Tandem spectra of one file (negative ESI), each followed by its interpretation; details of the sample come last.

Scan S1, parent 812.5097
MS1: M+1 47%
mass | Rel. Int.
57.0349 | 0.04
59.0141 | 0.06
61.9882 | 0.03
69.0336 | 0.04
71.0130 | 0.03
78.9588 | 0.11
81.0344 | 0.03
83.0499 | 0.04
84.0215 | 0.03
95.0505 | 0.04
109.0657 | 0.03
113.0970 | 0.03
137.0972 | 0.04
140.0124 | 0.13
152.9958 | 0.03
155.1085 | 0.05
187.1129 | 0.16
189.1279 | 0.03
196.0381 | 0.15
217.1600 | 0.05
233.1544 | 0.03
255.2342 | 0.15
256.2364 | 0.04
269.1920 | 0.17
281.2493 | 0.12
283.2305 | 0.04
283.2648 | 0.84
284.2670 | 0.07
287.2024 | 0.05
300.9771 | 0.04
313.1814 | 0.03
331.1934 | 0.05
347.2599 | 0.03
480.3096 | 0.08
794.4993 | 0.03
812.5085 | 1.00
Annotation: Likely CCC=CCC(O)C=CC1C2CC(OO2)C1CC=CCCCC(=O)OC(COC(=O)CCCCCCCCCCCCCCCCC)COP(=O)(O)OCCN or a close isomer (C43H76NO11P, [M-H]-). Elutes at 7.2 min. CE 28.
Annotated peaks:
m/z 57.0349 C3H5O-
m/z 59.0141 C2H3O2-
m/z 78.9588 O3P-
m/z 83.0499 C5H7O-
m/z 95.0505 C6H7O-
m/z 137.0972 C9H13O-
m/z 140.0124 C2H7NO4P-
m/z 155.1085 C9H15O2-
m/z 187.1129 C13H15O-
m/z 196.0381 C5H11NO5P-
m/z 217.1600 C15H21O-
m/z 255.2342 C16H31O2-
m/z 269.1920 C19H25O-
m/z 281.2493 C18H33O2-
m/z 283.2648 C18H35O2-
m/z 287.2024 C19H27O2-
m/z 300.9771 C10H6O9P-
m/z 313.1814 C20H25O3-
m/z 331.1934 C20H27O4-
m/z 480.3096 C23H47NO7P-
m/z 812.5085 precursor

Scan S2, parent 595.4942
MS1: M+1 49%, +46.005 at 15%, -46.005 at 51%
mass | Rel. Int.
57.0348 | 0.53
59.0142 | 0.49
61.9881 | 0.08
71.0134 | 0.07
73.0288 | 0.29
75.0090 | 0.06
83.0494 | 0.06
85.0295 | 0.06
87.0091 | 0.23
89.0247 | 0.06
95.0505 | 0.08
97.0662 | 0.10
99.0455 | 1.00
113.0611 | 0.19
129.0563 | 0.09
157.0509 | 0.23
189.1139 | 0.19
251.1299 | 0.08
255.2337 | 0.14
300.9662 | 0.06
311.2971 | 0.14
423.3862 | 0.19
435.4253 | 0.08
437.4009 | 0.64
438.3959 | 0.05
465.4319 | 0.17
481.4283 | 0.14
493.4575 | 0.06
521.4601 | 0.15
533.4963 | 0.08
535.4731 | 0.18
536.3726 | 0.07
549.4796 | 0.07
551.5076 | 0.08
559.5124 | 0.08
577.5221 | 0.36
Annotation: Best ion formula, uncertain: C36H67O6-. Elutes at 7.3 min. CE 28.
Annotated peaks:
m/z 57.0348 C3H5O-
m/z 59.0142 C2H3O2-
m/z 71.0134 C3H3O2-
m/z 73.0288 C3H5O2-
m/z 75.0090 C2H3O3-
m/z 83.0494 C5H7O-
m/z 85.0295 C4H5O2-
m/z 87.0091 C3H3O3-
m/z 89.0247 C3H5O3-
m/z 95.0505 C6H7O-
m/z 97.0662 C6H9O-
m/z 99.0455 C5H7O2-
m/z 113.0611 C6H9O2-
m/z 129.0563 C6H9O3-
m/z 157.0509 C7H9O4-
m/z 189.1139 C9H17O4-
m/z 251.1299 C14H19O4-
m/z 255.2337 C16H31O2-
m/z 311.2971 C20H39O2-
m/z 423.3862 C27H51O3-
m/z 437.4009 C28H53O3-
m/z 465.4319 C30H57O3-
m/z 481.4283 C30H57O4-
m/z 521.4601 C33H61O4-
m/z 533.4963 C35H65O3-
m/z 535.4731 C34H63O4-
m/z 551.5076 C35H67O4-

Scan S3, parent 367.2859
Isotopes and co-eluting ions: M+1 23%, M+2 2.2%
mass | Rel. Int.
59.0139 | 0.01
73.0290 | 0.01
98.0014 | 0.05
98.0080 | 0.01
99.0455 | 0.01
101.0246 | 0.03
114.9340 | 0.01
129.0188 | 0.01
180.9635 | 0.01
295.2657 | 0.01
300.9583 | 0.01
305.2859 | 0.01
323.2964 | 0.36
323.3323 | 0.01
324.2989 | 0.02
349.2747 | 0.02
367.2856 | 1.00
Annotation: Tentatively the lipid FA 22:2;O2 (C22H40O4, [M-H]-). Elutes at 7.3 min. CE 28.
Annotated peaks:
m/z 98.0014 C4H2O3-•
m/z 101.0246 C4H5O3-
m/z 323.2964 C21H39O2-
m/z 349.2747 C22H37O3-
m/z 367.2856 precursor

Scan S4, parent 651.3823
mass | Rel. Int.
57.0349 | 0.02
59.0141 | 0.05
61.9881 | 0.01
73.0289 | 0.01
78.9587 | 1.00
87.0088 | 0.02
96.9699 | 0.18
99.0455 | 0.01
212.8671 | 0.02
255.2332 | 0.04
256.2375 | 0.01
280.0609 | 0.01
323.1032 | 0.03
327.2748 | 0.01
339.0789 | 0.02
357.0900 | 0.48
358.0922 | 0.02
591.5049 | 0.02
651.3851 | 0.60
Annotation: Best ion formula, uncertain: C32H60ClN2O7S-. This ion alone may not settle the call. The spectrum may be mixed. Elutes at 7.3 min. CE 28.
Annotated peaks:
m/z 59.0141 C2H3O2-
m/z 78.9587 CClO2-
m/z 96.9699 CH2ClO3-
m/z 255.2332 C16H31O2-
m/z 651.3851 precursor

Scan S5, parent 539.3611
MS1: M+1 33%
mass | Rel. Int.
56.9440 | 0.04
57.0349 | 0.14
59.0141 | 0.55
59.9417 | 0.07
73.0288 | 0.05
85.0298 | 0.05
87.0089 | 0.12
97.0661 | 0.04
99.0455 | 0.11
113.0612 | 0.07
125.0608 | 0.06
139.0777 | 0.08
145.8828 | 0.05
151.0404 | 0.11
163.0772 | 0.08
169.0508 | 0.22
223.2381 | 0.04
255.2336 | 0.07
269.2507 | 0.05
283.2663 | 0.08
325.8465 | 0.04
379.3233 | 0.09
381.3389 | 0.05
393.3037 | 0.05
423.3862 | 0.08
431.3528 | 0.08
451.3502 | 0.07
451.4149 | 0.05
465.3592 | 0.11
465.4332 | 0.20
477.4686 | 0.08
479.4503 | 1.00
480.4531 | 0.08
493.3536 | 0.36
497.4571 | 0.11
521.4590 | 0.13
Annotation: Neutral losses: C2H2O3 to 465.3592. By mass alone: 125.0608 C7H9O2-, 113.0612 C6H9O2-, 99.0455 C5H7O2-, 87.0089 C3H3O3-, 85.0298 C4H5O2-, 59.0141 C2H3O2-, 57.0349 C3H5O-. No confident formula. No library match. Elutes at 7.3 min. CE 28.

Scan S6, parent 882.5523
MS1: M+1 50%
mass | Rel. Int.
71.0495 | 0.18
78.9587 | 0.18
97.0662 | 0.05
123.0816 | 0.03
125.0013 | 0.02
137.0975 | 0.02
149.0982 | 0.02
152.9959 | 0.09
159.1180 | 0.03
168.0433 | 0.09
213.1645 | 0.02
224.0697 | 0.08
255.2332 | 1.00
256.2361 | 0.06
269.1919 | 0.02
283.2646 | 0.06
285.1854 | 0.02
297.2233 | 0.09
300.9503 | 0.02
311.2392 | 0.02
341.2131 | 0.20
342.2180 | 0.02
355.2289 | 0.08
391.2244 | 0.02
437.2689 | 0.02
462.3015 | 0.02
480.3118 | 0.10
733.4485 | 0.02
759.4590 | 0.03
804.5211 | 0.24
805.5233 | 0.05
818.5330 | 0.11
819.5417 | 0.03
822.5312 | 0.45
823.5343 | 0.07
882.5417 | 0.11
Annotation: C47H81NO12P-; most likely C46H80NO10P as [M+HCOO]-. No structure assigned. Class: Glycerophospholipids. Elutes at 7.3 min. CE 28.
Annotated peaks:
m/z 71.0495 C4H7O-
m/z 78.9587 O3P-
m/z 97.0662 C6H9O-
m/z 152.9959 C3H6O5P-
m/z 168.0433 C4H11NO4P-
m/z 224.0697 C7H15NO5P-
m/z 255.2332 C16H31O2-
m/z 283.2646 C18H35O2-
m/z 297.2233 C21H29O-
m/z 341.2131 C22H29O3-
m/z 355.2289 C23H31O3-
m/z 804.5211 C45H75NO9P-
m/z 822.5312 C45H77NO10P-
m/z 882.5417 precursor

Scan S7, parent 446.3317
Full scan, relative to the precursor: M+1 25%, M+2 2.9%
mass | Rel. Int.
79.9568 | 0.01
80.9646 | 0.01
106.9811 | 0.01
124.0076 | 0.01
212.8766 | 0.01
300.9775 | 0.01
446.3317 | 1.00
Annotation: Tentatively N-docosanoyltaurine, CCCCCCCCCCCCCCCCCCCCCC(=O)NCCS(=O)(=O)O or a related isomer (C24H49NO4S, [M-H]-). Elutes at 7.3 min. CE 28.
Possible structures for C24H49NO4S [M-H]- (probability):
N-docosanoyltaurine, CCCCCCCCCCCCCCCCCCCCCC(=O)NCCS(=O)(=O)O: 69%
not listed: 31%
Annotated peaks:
m/z 80.9646 HO3S-
m/z 106.9811 C2H3O3S-
m/z 124.0076 C2H6NO3S-
m/z 446.3317 precursor

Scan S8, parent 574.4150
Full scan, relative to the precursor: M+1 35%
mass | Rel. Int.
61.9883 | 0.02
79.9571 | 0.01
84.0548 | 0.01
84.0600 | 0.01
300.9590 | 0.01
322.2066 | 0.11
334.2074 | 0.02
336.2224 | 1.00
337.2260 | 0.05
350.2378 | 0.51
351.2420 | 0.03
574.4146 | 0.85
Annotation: Best ion formula, uncertain: C31H60NO6S-. Class: Fatty Acyls. Elutes at 7.3 min. CE 28.
Possible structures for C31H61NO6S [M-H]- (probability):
CCCCCC=CCCCCCCC(O)C(=O)NC(CS(=O)(=O)O)C(O)CCCCCCCCCCCCC: 12%
CCCCC=CCCCCCCC(O)C(=O)NC(CS(=O)(=O)O)C(O)CCCCCCCCCCCCCC: 3%
not listed: 85%
Annotated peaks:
m/z 322.2066 C15H32NO4S-
m/z 336.2224 C16H34NO4S-
m/z 350.2378 C17H36NO4S-
m/z 574.4146 precursor

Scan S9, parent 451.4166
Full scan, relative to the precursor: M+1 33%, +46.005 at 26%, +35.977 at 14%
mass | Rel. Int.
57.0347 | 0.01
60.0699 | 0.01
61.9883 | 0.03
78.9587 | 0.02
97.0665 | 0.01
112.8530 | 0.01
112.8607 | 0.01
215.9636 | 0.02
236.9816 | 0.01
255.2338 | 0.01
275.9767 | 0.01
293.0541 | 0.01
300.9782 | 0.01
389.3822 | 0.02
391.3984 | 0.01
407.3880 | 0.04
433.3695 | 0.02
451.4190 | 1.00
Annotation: Best ion formula, uncertain: C29H55O3-. Elutes at 7.3 min. CE 28.

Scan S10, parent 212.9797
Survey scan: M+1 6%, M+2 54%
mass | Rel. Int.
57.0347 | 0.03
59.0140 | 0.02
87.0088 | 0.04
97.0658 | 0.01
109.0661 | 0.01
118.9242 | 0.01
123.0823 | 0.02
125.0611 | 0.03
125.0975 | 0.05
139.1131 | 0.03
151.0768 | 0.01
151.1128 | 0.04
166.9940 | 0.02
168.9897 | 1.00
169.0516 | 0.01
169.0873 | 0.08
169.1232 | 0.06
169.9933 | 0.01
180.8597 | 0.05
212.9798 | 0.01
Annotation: Likely PFBA, O=C(O)C(F)(F)C(F)(F)C(F)(F)F or a close isomer (C4HF7O2, [M-H]-). Class: Alkyl halides. Elutes at 7.4 min. CE 28.
Possible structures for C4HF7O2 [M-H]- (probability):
PFBA, O=C(O)C(F)(F)C(F)(F)C(F)(F)F: 49%
not listed: 51%
Annotated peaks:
m/z 168.9897 C3F7-
m/z 212.9798 precursor

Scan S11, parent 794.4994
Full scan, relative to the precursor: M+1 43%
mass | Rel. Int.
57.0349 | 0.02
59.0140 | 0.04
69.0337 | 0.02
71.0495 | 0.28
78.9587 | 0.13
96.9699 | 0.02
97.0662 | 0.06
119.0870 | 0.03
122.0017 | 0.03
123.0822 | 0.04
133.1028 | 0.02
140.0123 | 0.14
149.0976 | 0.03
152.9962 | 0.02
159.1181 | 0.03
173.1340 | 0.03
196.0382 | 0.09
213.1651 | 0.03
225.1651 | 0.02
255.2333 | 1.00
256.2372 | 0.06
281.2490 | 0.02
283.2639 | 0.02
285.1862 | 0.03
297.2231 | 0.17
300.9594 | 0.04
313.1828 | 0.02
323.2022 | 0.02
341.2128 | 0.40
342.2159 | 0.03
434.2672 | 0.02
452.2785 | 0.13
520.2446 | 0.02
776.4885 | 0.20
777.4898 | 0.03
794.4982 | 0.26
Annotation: C43H73NO10P-; most likely C43H74NO10P as [M-H]-. No structure assigned. Class: Glycerophospholipids. Elutes at 7.4 min. CE 28.
Annotated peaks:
m/z 59.0140 C2H3O2-
m/z 71.0495 C4H7O-
m/z 78.9587 O3P-
m/z 97.0662 C6H9O-
m/z 123.0822 C8H11O-
m/z 140.0123 C2H7NO4P-
m/z 196.0382 C5H11NO5P-
m/z 255.2333 C16H31O2-
m/z 297.2231 C21H29O-
m/z 341.2128 C22H29O3-
m/z 452.2785 C21H43NO7P-
m/z 776.4885 C43H71NO9P-
m/z 794.4982 precursor

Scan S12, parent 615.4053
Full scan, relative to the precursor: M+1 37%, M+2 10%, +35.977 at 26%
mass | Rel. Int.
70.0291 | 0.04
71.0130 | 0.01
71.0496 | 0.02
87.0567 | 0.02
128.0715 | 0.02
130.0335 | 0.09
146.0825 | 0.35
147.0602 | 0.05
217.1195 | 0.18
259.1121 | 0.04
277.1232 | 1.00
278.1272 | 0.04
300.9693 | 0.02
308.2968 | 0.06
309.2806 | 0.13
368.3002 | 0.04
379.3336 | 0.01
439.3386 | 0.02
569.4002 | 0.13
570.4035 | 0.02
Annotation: Best ion formula, uncertain: C32H59N2O7S-. Elutes at 7.4 min. CE 28.
Annotated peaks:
m/z 130.0335 C5H8NOS-
m/z 146.0825 C6H12NO3-
m/z 147.0602 C5H11N2OS-
m/z 217.1195 C9H17N2O4-
m/z 308.2968 C20H38NO-
m/z 309.2806 C20H37O2-
m/z 569.4002 C31H57N2O5S-

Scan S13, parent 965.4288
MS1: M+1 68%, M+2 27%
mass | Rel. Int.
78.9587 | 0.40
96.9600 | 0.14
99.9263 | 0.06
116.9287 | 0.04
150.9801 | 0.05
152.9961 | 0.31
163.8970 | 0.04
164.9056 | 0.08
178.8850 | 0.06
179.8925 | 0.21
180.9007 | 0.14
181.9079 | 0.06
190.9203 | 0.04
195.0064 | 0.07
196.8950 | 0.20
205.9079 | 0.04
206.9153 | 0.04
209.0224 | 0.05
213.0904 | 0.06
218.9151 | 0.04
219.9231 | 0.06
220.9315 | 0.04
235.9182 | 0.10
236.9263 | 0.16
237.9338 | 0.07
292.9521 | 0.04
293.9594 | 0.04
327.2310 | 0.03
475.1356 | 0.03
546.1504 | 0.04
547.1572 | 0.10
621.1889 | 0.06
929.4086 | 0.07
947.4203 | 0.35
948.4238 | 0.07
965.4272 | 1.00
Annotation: Neutral losses: H2O to 947.4203, 2 H2O to 929.4086. No confident formula. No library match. Elutes at 7.4 min. CE 28.

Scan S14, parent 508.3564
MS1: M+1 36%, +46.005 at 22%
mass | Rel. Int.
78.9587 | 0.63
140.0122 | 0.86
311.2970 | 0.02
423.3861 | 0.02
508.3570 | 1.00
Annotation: Tentatively CC(C)CCCC(C)C1CCC2C3CC=C4CC(OP(=O)(O)OCCN)CCC4(C)C3CCC12C (C29H52NO4P, [M-H]-). A better scan would help confirm this. Elutes at 7.4 min. CE 28.
Possible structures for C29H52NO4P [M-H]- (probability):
CC(C)CCCC(C)C1CCC2C3CC=C4CC(OP(=O)(O)OCCN)CCC4(C)C3CCC12C: 53%
not listed: 47%
Annotated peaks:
m/z 78.9587 O3P-
m/z 140.0122 C2H7NO4P-
m/z 508.3570 precursor

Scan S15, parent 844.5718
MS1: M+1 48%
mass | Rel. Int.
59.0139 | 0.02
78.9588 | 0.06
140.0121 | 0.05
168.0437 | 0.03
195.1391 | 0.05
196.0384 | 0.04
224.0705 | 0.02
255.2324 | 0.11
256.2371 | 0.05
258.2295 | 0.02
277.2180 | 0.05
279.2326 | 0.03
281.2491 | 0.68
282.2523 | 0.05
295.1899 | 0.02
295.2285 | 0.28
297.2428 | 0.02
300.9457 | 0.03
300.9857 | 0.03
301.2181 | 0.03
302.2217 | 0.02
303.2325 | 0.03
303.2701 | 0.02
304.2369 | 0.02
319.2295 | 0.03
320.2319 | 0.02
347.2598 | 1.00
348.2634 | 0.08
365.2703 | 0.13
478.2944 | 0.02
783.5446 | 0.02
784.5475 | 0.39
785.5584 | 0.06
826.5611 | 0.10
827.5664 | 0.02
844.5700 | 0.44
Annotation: Probably PC 36:3;O, C44H82NO9P, as [M+HCOO]-. Elutes at 7.4 min. CE 28.
Annotated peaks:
m/z 78.9588 O3P-
m/z 140.0121 C2H7NO4P-
m/z 195.1391 C12H19O2-
m/z 196.0384 C5H11NO5P-
m/z 255.2324 C16H31O2-
m/z 277.2180 C18H29O2-
m/z 281.2491 C18H33O2-
m/z 295.2285 C18H31O3-
m/z 347.2598 C22H35O3-
m/z 365.2703 C22H37O4-
m/z 784.5475 C43H79NO9P-
m/z 826.5611 C45H81NO10P-
m/z 844.5700 precursor

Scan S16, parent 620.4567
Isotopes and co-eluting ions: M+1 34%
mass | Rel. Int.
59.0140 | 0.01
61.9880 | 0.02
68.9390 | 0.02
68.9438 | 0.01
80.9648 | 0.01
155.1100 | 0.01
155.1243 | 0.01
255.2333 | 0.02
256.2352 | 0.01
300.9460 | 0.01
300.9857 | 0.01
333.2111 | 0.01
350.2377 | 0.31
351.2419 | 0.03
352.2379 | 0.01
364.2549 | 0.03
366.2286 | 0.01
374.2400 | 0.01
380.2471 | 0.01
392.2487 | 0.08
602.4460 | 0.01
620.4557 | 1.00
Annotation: Formula candidates: C33H68NO5P2-, score 0.15. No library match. Elutes at 7.5 min. CE 28.

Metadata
Organism or sample type: Mus musculus
Acquired on: Thermo Q Exactive HF hybrid Orbitrap
Study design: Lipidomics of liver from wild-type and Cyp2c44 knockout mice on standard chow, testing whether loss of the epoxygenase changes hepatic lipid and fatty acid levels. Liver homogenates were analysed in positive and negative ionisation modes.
Medium: standard chow diet
Material: liver
Data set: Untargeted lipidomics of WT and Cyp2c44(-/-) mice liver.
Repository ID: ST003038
